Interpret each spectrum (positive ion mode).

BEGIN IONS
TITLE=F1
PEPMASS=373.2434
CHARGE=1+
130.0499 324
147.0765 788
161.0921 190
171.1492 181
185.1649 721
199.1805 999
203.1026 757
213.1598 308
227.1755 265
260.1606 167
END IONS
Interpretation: Fragments with one fitting formula: 171.1492 C9H19N2O+, 161.0921 C6H13N2O3+, 147.0765 C5H11N2O3+, 130.0499 C5H8NO3+. tR 1.2 min.

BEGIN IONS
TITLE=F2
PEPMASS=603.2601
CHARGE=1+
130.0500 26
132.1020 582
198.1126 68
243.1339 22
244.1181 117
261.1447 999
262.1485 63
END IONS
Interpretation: Tentative composition C23H43N2O16+. Another ion of the same compound would help confirm this. tR 1.2 min.

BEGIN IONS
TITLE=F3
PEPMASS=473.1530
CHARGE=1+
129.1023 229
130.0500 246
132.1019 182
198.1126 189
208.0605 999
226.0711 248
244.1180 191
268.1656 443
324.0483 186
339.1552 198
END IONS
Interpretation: Fragments with one fitting formula: 132.1019 C6H14NO2+, 130.0500 C5H8NO3+, 129.1023 C6H13N2O+. tR 1.1 min.

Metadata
MS platform: Q Exactive
Sample metadata: method: C18 reversed phase, positive mode DDA, Q Exactive; run type: pooled QC
Study: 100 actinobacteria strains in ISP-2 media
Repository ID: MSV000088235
